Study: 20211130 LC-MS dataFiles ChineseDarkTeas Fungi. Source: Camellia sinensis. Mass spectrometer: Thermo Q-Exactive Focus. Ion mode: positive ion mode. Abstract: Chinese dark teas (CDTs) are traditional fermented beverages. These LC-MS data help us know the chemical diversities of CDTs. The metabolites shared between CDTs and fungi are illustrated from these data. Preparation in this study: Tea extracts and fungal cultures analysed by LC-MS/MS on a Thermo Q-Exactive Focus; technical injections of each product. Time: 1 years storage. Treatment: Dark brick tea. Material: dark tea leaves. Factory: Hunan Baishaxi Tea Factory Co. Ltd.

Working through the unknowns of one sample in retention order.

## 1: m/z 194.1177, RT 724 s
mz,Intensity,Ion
58.0656,0.177,C3H8N+
107.0494,0.196,C7H7O+
130.0169,0.055,
135.0442,0.677,C8H7O2+
170.9732,0.024,
194.1178,1.000,C11H16NO2+ (precursor)
Annotation: Likely formula C11H16NO2 ([M]+, ion C11H16NO2+).
Structure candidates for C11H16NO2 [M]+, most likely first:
  (4-carboxyphenyl)methyl-trimethylazanium, C[N+](C)(C)Cc1ccc(C(=O)O)cc1 0.52
  (3-carboxyphenyl)methyl-trimethylazanium, C[N+](C)(C)Cc1cccc(C(=O)O)c1 0.06
  none of these 0.42

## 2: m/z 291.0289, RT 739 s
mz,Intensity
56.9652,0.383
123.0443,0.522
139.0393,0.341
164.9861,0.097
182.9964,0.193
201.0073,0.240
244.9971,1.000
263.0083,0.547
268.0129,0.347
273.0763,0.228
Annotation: Fragments with one fitting formula: 139.0393 C7H7O3+, 123.0443 C7H7O2+. Formula: undetermined. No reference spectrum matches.

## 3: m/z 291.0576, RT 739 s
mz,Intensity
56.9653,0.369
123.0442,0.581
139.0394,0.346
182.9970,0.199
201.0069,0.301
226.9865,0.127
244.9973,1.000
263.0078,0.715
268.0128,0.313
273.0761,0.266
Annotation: Fragments with one fitting formula: 139.0394 C7H7O3+, 123.0442 C7H7O2+. Formula: undetermined. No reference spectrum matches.

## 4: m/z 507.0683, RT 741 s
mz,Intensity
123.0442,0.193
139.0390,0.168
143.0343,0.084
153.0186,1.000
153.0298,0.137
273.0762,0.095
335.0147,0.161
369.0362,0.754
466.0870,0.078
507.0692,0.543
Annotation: Fragments with one fitting formula: 153.0298 C6H5N2O3+, 143.0343 C6H7O4+, 139.0390 C7H7O3+, 123.0442 C7H7O2+. Formula: undetermined. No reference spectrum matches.

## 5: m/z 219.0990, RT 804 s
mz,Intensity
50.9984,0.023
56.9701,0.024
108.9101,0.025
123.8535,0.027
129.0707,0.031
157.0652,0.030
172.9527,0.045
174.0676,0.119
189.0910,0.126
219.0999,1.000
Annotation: The ion is C11H16NaO3+. Another ion of the same compound would help confirm this.

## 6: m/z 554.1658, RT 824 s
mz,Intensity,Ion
123.0441,0.337,C7H7O2+
153.0193,0.131,C7H5O4+
161.0598,0.220,C10H9O2+
177.0548,0.216,C10H9O3+
189.0546,0.283,C11H9O3+
250.1065,0.091,
262.1074,0.990,C14H16NO4+
339.0876,0.158,C19H15O6+
384.1444,0.350,C21H22NO6+
554.1656,1.000,C28H28NO11+ (precursor)
Annotation: Tentatively Purines I-IV gallate, CCN1C(=O)CCC1c1c(O)cc(O)c2c1OC(c1ccc(O)c(O)c1)C(OC(=O)c1cc(O)c(O)c(O)c1)C2 (C28H27NO11, [M+H]+).
Structure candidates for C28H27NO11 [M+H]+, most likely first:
  Purines I-IV gallate, CCN1C(=O)CCC1c1c(O)cc(O)c2c1OC(c1ccc(O)c(O)c1)C(OC(=O)c1cc(O)c(O)c(O)c1)C2 0.60
  none of these 0.40

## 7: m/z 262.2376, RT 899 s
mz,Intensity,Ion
57.0702,0.035,C4H9+
70.0653,0.113,C4H8N+
71.0858,0.020,C5H11+
88.0758,0.109,C4H10NO+
102.0917,0.062,C5H12NO+
156.8003,0.009,
181.1652,0.009,
183.0396,0.008,
200.2008,0.115,C12H26NO+
262.2379,1.000,C14H32NO3+ (precursor)
Annotation: Tentatively 2-[2-(2-hydroxyethoxy)ethyl-octylamino]ethanol, CCCCCCCCN(CCO)CCOCCO (C14H31NO3, [M+H]+).
Structure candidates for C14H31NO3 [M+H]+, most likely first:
  2-[2-(2-hydroxyethoxy)ethyl-octylamino]ethanol, CCCCCCCCN(CCO)CCOCCO 0.68
  none of these 0.32

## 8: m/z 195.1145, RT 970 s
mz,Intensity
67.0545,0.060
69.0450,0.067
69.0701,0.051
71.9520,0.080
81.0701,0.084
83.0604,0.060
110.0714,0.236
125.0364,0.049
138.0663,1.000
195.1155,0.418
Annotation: Best ion formula, uncertain: C8H20O3P+. The call may need more than this one scan.

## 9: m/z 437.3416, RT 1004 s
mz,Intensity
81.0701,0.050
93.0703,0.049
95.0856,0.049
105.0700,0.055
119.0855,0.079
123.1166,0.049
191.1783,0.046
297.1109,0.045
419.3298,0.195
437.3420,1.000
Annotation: The ion is C30H45O2+.

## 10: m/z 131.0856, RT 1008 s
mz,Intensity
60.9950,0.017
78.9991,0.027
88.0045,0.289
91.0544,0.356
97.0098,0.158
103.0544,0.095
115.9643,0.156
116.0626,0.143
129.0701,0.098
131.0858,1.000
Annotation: Best ion formula, uncertain: C10H11+.

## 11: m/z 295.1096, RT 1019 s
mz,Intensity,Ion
105.0701,0.210,C8H9+
117.0701,0.170,C9H9+
128.0622,0.191,C10H8+•
143.0859,0.294,C11H11+
173.0964,0.288,C12H13O+
199.1116,0.285,C14H15O+
235.0886,0.224,C14H16ClO+
265.0998,0.252,C15H18ClO2+
277.1798,0.175,
295.1102,1.000,C16H20ClO3+ (precursor)
Annotation: Best ion formula, uncertain: C16H20ClO3+.

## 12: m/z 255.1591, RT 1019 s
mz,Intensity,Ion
75.0255,0.055,
88.0169,0.053,
95.0861,0.066,C7H11+
109.1014,0.132,C8H13+
127.9171,0.062,
195.1382,1.000,C12H19O2+
255.1595,0.281,C14H23O4+ (precursor)
Annotation: Best ion formula, uncertain: C14H23O4+.

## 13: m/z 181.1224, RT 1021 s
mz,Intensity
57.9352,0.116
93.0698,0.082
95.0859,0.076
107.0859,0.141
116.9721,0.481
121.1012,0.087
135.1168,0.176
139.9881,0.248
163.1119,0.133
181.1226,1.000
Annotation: Likely Dihydroactinidiolide, CC1(C)CCCC2(C)OC(=O)C=C12 (C11H16O2, [M+H]+).

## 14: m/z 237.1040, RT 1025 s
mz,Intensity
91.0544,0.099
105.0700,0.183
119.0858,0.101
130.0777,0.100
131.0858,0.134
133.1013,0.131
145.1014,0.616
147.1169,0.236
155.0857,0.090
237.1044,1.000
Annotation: Ranked ion formulas (unconfirmed): C14H18ClO+ (87% of fragment height); C13H18O2P+ (84% of fragment height). If C14H18ClO+: fragment formulas: 155.0857 C12H11+, 147.1169 C11H15+, 145.1014 C11H13+, 133.1013 C10H13+, 131.0858 C10H11+, 119.0858 C9H11+, 105.0700 C8H9+, 91.0544 C7H7+. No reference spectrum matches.

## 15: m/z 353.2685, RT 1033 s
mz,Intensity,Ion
67.0545,0.643,C5H7+
79.0543,0.261,C6H7+
81.0701,0.562,C6H9+
93.0699,0.336,C7H9+
95.0857,0.368,C7H11+
107.0855,0.185,C8H11+
243.2117,0.293,C18H27+
261.2213,1.000,C18H29O+
335.2590,0.312,C21H35O3+
353.2688,0.958,C21H37O4+ (precursor)
Annotation: A weak lead: MG 18:3, C21H36O4, [M+H]+.

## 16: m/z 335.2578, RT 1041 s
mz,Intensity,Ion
67.0544,0.103,C5H7+
68.9766,0.050,
79.0544,0.071,C6H7+
81.0701,0.138,C6H9+
93.0699,0.064,C7H9+
95.0862,0.067,C7H11+
148.9903,0.067,
285.2070,0.071,
335.2580,1.000,C21H35O3+ (precursor)
Annotation: A weak lead: MG 18:3, C21H36O4, [M+H-H2O]+.

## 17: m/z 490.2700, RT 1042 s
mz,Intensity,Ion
91.0544,0.212,C7H7+
105.0337,1.000,C7H5O+
117.0698,0.233,C9H9+
134.0966,0.047,C9H12N+
154.8730,0.037,
157.9778,0.033,
194.1180,0.998,C11H16NO2+
224.1069,0.115,C15H14NO+
252.1018,0.152,C16H14NO2+
445.2121,0.424,C27H29N2O4+
Annotation: Best ion formula, uncertain: C29H36N3O4+.

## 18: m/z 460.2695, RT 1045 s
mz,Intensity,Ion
69.0338,0.061,C4H5O+
91.0543,0.083,C7H7+
107.0858,0.244,C8H11+
119.0858,1.000,C9H11+
135.0806,0.173,C9H11O+
281.1388,0.091,C15H21O5+
415.2120,0.387,C24H31O6+
460.2701,0.285,C26H38NO6+ (precursor)
Annotation: Best ion formula, uncertain: C26H38NO6+. A better scan would help confirm this.

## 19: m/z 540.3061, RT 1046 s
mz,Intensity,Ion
67.0545,0.052,C5H7+
71.0731,0.025,
81.0699,0.019,
86.0966,0.114,C5H12N+
93.0703,0.014,
95.0854,0.014,
104.1071,0.555,C5H14NO+
146.9814,0.016,
481.2333,0.509,C23H39NaO7P+
540.3068,1.000,C26H48NNaO7P+ (precursor)
Annotation: Likely formula C26H48NO7P ([M+Na]+, ion C26H48NNaO7P+). Likely class: Glycerophospholipids.

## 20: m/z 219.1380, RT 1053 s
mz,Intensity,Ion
117.0702,0.085,C9H9+
129.0694,0.053,C10H9+
131.0857,0.075,C10H11+
143.0854,0.079,C11H11+
145.1011,0.100,C11H13+
173.1327,0.101,C13H17+
201.1275,0.575,C14H17O+
214.8361,0.059,
219.1384,1.000,C14H19O2+ (precursor)
Annotation: Tentatively Pterosin B, Cc1cc2c(c(C)c1CCO)C(=O)C(C)C2 or a related isomer (C14H18O2, [M+H]+).
Structure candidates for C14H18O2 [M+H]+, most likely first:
  Pterosin B, Cc1cc2c(c(C)c1CCO)C(=O)C(C)C2 0.45
  5-ethyl-3-hydroxy-3,8-dimethyl-1,2-dihydroazulen-6-one, CCc1cc2c(c(C)cc1=O)CCC2(C)O 0.03
  none of these 0.52

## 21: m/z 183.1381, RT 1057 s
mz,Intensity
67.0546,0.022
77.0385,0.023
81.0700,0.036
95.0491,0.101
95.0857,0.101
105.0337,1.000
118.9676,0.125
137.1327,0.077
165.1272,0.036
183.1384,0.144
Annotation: Best ion formula, uncertain: C11H19O2+. Some main peaks are unassigned, so the spectrum may be mixed.

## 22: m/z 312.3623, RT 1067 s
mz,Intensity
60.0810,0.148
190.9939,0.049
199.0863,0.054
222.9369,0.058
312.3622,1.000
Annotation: The ion is C21H46N+. A better scan would help confirm this.

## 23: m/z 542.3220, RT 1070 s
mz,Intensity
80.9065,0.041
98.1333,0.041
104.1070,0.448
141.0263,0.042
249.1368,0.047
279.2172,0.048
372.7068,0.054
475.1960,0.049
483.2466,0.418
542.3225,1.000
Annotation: A weak lead: LPC 18:2, C26H50NO7P, [M+Na]+.

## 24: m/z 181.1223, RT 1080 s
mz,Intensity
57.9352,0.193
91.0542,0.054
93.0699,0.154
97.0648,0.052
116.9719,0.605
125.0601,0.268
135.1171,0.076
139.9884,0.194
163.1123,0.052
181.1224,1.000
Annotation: The ion is C11H17O2+. A better scan would help confirm this.

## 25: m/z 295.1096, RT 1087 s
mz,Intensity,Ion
105.0701,0.234,C8H9+
117.0700,0.273,C9H9+
128.0625,0.190,C10H8+•
133.1014,0.205,C10H13+
143.0855,0.224,C11H11+
173.0961,0.323,C12H13O+
199.1120,0.147,C14H15O+
235.0887,0.179,C14H16ClO+
265.0982,0.272,
295.1102,1.000,C16H20ClO3+ (precursor)
Annotation: Best ion formula, uncertain: C16H20ClO3+.

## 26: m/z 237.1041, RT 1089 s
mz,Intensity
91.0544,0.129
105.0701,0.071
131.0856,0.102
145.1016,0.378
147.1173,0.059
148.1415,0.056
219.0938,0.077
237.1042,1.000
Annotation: Precursor loses H2O to 219.0938. Ranked ion formulas (unconfirmed): C14H18ClO+ (90% of fragment height); C15H18K+ (78% of fragment height). If C14H18ClO+: fragments: 219.0938 C14H16Cl+, 147.1173 C11H15+, 145.1016 C11H13+, 131.0856 C10H11+, 105.0701 C8H9+, 91.0544 C7H7+. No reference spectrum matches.

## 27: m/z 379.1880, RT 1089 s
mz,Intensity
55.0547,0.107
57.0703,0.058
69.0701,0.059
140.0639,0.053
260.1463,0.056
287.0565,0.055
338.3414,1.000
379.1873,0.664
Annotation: Fragments with one fitting formula: 69.0701 C5H9+, 57.0703 C4H9+, 55.0547 C4H7+. Formula: undetermined. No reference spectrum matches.

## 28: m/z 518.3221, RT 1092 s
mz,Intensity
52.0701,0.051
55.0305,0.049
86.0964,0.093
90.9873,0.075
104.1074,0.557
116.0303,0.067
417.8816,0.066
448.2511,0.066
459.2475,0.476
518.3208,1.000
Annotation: A weak lead: LPC 16:0, C24H50NO7P, [M+Na]+.

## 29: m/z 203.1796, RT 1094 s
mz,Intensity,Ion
105.0703,0.067,C8H9+
119.0858,0.120,C9H11+
133.1014,0.107,C10H13+
145.1014,0.086,C11H13+
147.1170,0.369,C11H15+
159.1174,0.087,C12H15+
173.1328,0.121,C13H17+
175.1481,0.090,C13H19+
201.1636,0.064,
203.1798,1.000,C15H23+ (precursor)
Annotation: Tentatively 2,6-di-tert-butyl-4-methylphenol, Cc1cc(C(C)(C)C)c(O)c(C(C)(C)C)c1 (C15H24O, [M+H-H2O]+).
Structure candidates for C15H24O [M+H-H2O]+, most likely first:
  2,6-di-tert-butyl-4-methylphenol, Cc1cc(C(C)(C)C)c(O)c(C(C)(C)C)c1 0.57
  none of these 0.43

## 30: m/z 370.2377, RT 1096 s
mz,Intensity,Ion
205.1012,0.266,
218.1090,0.204,
219.1169,0.294,
231.1169,0.371,
233.1330,0.361,
259.1479,0.162,C20H19+
277.1586,0.892,C20H21O+
303.1744,1.000,C22H23O+
321.1853,0.917,C22H25O2+
370.2381,0.243,C23H32NO3+ (precursor)
Annotation: Likely formula C23H28O3 ([M+NH4]+, ion C23H32NO3+).

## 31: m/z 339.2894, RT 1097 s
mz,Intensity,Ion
55.0547,0.638,C4H7+
57.0703,0.509,C4H9+
67.0544,0.237,C5H7+
69.0701,0.528,C5H9+
81.0700,0.233,C6H9+
83.0855,0.283,C6H11+
97.1014,0.217,C7H13+
304.3084,0.537,
322.3190,1.000,
339.2919,0.522,C21H39O3+ (precursor)
Annotation: The ion is C21H39O3+.

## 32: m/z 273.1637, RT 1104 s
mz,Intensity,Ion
105.0703,0.050,C8H9+
110.1228,0.013,
115.0553,0.015,
128.0622,0.324,C10H8+•
141.0695,0.022,
143.0858,0.578,C11H11+
155.0606,0.028,
243.1170,0.017,
258.1415,0.015,
273.1640,1.000,C21H21+ (precursor)
Annotation: The ion is C21H21+. A better scan would help confirm this.

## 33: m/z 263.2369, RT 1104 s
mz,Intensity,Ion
67.0546,0.402,C5H7+
69.0701,0.108,C5H9+
81.0701,0.448,C6H9+
91.0544,0.101,C7H7+
95.0858,0.403,C7H11+
109.1015,0.194,C8H13+
121.1012,0.096,C9H13+
123.1170,0.122,C9H15+
245.2266,0.429,C18H29+
263.2373,1.000,C18H31O+ (precursor)
Annotation: The ion is C18H31O+.

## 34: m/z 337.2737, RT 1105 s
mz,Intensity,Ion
61.9317,0.067,
61.9351,0.073,
62.0161,0.067,
67.0547,0.241,C5H7+
67.9265,0.061,
81.0701,0.082,C6H9+
95.0860,0.102,C7H11+
337.2746,1.000,C21H37O3+ (precursor)
Annotation: Best ion formula, uncertain: C21H37O3+.
Structure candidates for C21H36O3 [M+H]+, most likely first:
  COCOC1CC2C(CCC2C(C)C)C(=O)C2C(C)CCC2C1C 0.13
  none of these 0.87
